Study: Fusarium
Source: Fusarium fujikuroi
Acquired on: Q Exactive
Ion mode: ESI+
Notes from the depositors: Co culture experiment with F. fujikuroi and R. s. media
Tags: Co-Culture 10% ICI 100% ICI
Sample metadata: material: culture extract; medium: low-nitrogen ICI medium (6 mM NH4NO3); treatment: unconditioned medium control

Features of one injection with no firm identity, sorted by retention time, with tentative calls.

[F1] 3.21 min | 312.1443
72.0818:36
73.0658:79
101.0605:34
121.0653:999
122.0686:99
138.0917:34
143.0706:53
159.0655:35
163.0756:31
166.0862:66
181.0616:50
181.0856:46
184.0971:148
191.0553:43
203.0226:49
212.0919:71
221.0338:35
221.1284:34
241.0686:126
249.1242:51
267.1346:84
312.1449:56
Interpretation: Tentative composition C15H22NO6+.
Peak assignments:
- 73.0658 C4H9O+
- 121.0653 C8H9O+
- 143.0706 C7H11O3+
- 166.0862 C9H12NO2+
- 181.0856 C10H13O3+
- 184.0971 C9H14NO3+
- 191.0553 C7H11O6+
- 212.0919 C10H14NO4+
- 312.1449 precursor

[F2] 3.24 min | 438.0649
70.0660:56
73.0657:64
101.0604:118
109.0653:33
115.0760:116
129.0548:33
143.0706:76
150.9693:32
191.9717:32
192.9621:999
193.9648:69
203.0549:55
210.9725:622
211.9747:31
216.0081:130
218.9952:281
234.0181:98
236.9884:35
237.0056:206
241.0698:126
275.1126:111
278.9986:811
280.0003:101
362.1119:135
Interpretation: By mass alone: 115.0760 C6H11O2+, 101.0604 C5H9O2+, 73.0657 C4H9O+, 70.0660 C4H8N+.

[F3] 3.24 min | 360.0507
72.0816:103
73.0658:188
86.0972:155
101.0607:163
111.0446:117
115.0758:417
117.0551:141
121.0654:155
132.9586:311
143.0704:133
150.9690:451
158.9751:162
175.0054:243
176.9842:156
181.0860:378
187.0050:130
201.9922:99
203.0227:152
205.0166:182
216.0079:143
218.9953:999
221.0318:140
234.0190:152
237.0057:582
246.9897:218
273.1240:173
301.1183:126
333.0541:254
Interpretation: By mass alone: 121.0654 C8H9O+, 117.0551 C5H9O3+, 111.0446 C6H7O2+, 101.0607 C5H9O2+, 86.0972 C5H12N+, 73.0658 C4H9O+, 72.0816 C4H10N+. Often a marker: 86.0972 (leucine or isoleucine immonium); isomers are possible. Candidate ion formulas, none certain: C12H14N3O8S+, score 0.09.

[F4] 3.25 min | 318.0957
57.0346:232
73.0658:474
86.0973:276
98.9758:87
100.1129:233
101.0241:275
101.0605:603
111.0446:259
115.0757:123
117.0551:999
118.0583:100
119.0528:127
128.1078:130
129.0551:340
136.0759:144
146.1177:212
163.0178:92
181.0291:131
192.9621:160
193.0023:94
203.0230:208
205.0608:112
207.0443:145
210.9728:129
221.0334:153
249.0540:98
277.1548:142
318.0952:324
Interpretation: By mass alone: 128.1078 C7H14NO+, 117.0551 C5H9O3+, 101.0605 C5H9O2+, 101.0241 C4H5O3+, 100.1129 C6H14N+, 86.0973 C5H12N+, 73.0658 C4H9O+, 57.0346 C3H5O+. Often a marker: 86.0973 (leucine or isoleucine immonium); isomers are possible. Candidate ion formulas, none certain: C16H16NO6+, score 0.40.

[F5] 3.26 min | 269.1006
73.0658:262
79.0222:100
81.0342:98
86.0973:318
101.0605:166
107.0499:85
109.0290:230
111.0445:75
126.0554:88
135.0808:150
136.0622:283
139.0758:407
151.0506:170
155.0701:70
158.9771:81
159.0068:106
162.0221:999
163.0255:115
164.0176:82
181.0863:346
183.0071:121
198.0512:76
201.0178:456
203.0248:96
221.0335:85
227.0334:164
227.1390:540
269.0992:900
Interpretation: By mass alone: 109.0290 C6H5O2+, 107.0499 C7H7O+, 101.0605 C5H9O2+, 86.0973 C5H12N+, 81.0342 C5H5O+, 73.0658 C4H9O+. Often a marker: 86.0973 (leucine or isoleucine immonium); isomers are possible.

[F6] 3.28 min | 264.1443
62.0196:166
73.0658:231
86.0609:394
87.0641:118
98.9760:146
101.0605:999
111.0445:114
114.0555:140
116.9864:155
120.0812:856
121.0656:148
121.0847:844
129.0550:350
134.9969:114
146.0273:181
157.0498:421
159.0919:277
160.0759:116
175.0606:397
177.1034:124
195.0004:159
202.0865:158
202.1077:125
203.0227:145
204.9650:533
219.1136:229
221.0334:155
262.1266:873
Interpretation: By mass alone: 159.0919 C10H11N2+, 121.0656 C8H9O+, 114.0555 C5H8NO2+, 101.0605 C5H9O2+, 86.0609 C4H8NO+, 73.0658 C4H9O+. Often a marker: 159.0919 (tryptophan immonium); isomers are possible.

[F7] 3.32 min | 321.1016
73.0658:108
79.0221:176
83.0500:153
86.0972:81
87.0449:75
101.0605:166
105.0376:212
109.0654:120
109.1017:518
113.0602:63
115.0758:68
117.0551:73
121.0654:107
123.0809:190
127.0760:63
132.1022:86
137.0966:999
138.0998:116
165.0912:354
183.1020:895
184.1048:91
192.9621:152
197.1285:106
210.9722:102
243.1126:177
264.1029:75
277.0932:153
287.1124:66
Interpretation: Candidate ion formulas, none certain: C14H17N4O3S+, score 0.54. If right, neutral C14H16N4O3S, [M+H]+. Assuming C14H17N4O3S+: assigned ions: 243.1126 C14H15N2O2+, 183.1020 C10H15O3+, 165.0912 C10H13O2+, 137.0966 C9H13O+, 127.0760 C7H11O2+, 123.0809 C8H11O+, 121.0654 C8H9O+, 117.0551 C5H9O3+, 115.0758 C6H11O2+, 113.0602 C6H9O2+, 109.1017 C8H13+, 109.0654 C7H9O+, 105.0376 C4H9OS+, 101.0605 C5H9O2+, 87.0449 C4H7O2+, 86.0972 C5H12N+, 83.0500 C5H7O+, 79.0221 C2H7OS+, 73.0658 C4H9O+.

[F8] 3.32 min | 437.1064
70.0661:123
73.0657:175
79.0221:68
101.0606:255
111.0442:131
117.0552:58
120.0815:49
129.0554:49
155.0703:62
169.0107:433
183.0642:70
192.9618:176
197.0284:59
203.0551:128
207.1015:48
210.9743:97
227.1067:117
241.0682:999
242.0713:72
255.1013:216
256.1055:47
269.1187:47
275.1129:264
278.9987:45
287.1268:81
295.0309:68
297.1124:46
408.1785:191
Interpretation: By mass alone: 117.0552 C5H9O3+, 101.0606 C5H9O2+, 73.0657 C4H9O+, 70.0661 C4H8N+.

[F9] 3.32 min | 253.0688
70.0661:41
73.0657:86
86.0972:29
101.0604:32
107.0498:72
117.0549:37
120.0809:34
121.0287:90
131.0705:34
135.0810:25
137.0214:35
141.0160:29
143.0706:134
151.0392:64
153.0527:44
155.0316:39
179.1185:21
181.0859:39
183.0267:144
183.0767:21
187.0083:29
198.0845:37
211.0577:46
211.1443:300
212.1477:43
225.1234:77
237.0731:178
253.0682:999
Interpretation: By mass alone: 117.0549 C5H9O3+, 107.0498 C7H7O+, 101.0604 C5H9O2+, 73.0657 C4H9O+, 70.0661 C4H8N+.

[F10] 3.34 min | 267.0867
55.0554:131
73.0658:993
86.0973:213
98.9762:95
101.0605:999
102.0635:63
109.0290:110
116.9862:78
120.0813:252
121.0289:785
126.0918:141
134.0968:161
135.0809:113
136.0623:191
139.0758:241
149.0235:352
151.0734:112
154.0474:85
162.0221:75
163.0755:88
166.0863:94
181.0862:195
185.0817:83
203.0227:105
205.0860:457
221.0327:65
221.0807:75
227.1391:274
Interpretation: Mass differences fit C3H2O3 to 181.0862, C6H10O4 to 121.0289. By mass alone: 120.0813 C8H10N+, 109.0290 C6H5O2+, 101.0605 C5H9O2+, 86.0973 C5H12N+, 73.0658 C4H9O+, 55.0554 C4H7+. Often a marker: 120.0813 (phenylalanine immonium), 86.0973 (leucine or isoleucine immonium); isomers are possible.

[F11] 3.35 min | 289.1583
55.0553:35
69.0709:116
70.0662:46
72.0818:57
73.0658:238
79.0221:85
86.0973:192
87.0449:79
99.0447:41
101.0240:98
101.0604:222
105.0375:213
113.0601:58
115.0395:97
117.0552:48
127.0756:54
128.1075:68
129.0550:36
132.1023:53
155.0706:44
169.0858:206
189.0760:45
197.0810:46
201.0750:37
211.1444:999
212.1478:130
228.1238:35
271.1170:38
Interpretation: Candidate ion formulas, none certain: C13H25N2O3S+, score 0.64. If right, neutral C13H24N2O3S, [M+H]+. Assuming C13H25N2O3S+: assigned ions: 211.1444 C11H19N2O2+, 169.0858 C9H13O3+, 155.0706 C8H11O3+, 132.1023 C6H14NO2+, 128.1075 C7H14NO+, 127.0756 C7H11O2+, 117.0552 C5H9O3+, 115.0395 C5H7O3+, 113.0601 C6H9O2+, 105.0375 C4H9OS+, 101.0604 C5H9O2+, 101.0240 C4H5O3+, 99.0447 C5H7O2+, 87.0449 C4H7O2+, 86.0973 C5H12N+, 79.0221 C2H7OS+, 73.0658 C4H9O+, 72.0818 C4H10N+, 70.0662 C4H8N+, 69.0709 C5H9+.

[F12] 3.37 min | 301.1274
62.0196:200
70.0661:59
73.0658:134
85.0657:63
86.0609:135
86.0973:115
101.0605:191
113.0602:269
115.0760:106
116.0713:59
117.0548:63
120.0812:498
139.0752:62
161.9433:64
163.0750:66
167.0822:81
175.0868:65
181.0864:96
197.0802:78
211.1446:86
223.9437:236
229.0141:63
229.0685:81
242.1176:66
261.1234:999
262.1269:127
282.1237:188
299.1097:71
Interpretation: By mass alone: 120.0812 C8H10N+, 117.0548 C5H9O3+, 116.0713 C5H10NO2+, 115.0760 C6H11O2+, 101.0605 C5H9O2+, 86.0973 C5H12N+, 86.0609 C4H8NO+, 85.0657 C5H9O+, 73.0658 C4H9O+, 70.0661 C4H8N+. Often a marker: 120.0812 (phenylalanine immonium); isomers are possible.

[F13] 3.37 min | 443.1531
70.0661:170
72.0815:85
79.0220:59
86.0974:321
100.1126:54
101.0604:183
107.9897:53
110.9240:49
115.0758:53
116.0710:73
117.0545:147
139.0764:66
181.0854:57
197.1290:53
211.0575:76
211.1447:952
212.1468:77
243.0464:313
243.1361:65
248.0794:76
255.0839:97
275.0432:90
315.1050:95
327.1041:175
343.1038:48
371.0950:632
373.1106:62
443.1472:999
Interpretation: By mass alone: 117.0545 C5H9O3+, 116.0710 C5H10NO2+, 101.0604 C5H9O2+, 100.1126 C6H14N+, 86.0974 C5H12N+, 72.0815 C4H10N+, 70.0661 C4H8N+. Often a marker: 86.0974 (leucine or isoleucine immonium), 70.0661 (proline immonium); isomers are possible.

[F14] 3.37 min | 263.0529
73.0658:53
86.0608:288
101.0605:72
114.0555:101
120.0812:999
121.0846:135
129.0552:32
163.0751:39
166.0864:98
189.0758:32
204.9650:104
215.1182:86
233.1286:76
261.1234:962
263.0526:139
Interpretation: By mass alone: 114.0555 C5H8NO2+, 101.0605 C5H9O2+, 86.0608 C4H8NO+, 73.0658 C4H9O+.

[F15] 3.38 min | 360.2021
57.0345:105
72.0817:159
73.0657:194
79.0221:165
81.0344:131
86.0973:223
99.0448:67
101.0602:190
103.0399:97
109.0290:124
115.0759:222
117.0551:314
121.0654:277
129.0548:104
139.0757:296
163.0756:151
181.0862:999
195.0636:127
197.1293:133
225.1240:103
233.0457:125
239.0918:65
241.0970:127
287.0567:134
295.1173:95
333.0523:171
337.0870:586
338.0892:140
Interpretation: Tentative composition C17H30NO7+. The call may need more than this one scan.
Peak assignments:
- 57.0345 C3H5O+
- 72.0817 C4H10N+
- 73.0657 C4H9O+
- 81.0344 C5H5O+
- 86.0973 C5H12N+
- 99.0448 C5H7O2+
- 101.0602 C5H9O2+
- 103.0399 C4H7O3+
- 109.0290 C6H5O2+
- 115.0759 C6H11O2+
- 117.0551 C5H9O3+
- 121.0654 C8H9O+
- 129.0548 C6H9O3+
- 139.0757 C8H11O2+
- 163.0756 C10H11O2+
- 181.0862 C10H13O3+

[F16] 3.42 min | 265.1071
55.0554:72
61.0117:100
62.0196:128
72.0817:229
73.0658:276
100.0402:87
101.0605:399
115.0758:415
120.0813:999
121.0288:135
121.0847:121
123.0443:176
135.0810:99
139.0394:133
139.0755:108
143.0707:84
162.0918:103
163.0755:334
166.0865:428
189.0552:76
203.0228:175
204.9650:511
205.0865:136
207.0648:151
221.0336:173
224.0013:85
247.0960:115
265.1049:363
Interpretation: Mass differences fit C2H4O2 to 205.0865. By mass alone: 120.0813 C8H10N+, 101.0605 C5H9O2+, 100.0402 C4H6NO2+, 73.0658 C4H9O+, 72.0817 C4H10N+, 55.0554 C4H7+. Often a marker: 120.0813 (phenylalanine immonium); isomers are possible.

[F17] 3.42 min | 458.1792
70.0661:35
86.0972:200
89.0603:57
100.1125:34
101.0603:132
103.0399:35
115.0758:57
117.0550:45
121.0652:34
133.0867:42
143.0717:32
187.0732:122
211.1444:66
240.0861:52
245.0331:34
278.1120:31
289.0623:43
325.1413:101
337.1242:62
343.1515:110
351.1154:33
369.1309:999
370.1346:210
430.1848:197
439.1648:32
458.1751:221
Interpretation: Mass differences fit CO to 430.1848. By mass alone: 101.0603 C5H9O2+, 89.0603 C4H9O2+, 86.0972 C5H12N+. Often a marker: 86.0972 (leucine or isoleucine immonium); isomers are possible.

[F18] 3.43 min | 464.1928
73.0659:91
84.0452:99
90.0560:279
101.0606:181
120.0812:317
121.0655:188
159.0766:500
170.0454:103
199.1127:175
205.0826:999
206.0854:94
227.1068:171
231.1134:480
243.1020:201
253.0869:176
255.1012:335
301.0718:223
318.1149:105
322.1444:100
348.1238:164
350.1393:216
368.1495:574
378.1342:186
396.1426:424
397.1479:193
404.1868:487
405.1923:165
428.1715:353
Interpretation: Mass differences fit 2 H2O to 428.1715. By mass alone: 159.0766 C6H11N2O3+, 121.0655 C8H9O+, 120.0812 C8H10N+, 101.0606 C5H9O2+, 90.0560 C3H8NO2+, 84.0452 C4H6NO+, 73.0659 C4H9O+. Often a marker: 120.0812 (phenylalanine immonium); isomers are possible. Candidate ion formulas, none certain: C24H26N5O5+, score 0.43.

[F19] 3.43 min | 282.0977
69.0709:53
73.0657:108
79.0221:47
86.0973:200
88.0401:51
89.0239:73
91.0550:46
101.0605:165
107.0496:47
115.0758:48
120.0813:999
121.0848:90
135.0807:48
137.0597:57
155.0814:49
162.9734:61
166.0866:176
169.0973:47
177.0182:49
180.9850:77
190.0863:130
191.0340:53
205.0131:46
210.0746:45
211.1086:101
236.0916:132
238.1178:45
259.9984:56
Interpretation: Candidate ion formulas, none certain: C13H16NO6+, score 0.85. If right, neutral C13H15NO6, [M+H]+. Assuming C13H16NO6+: main product ions: 236.0916 C12H14NO4+, 191.0340 C10H7O4+, 190.0863 C11H12NO2+, 177.0182 C9H5O4+, 166.0866 C9H12NO2+, 137.0597 C8H9O2+, 135.0807 C9H11O+, 120.0813 C8H10N+, 115.0758 C6H11O2+, 107.0496 C7H7O+, 101.0605 C5H9O2+, 91.0550 C7H7+, 89.0239 C3H5O3+, 88.0401 C3H6NO2+, 86.0973 C5H12N+, 73.0657 C4H9O+, 69.0709 C5H9+.
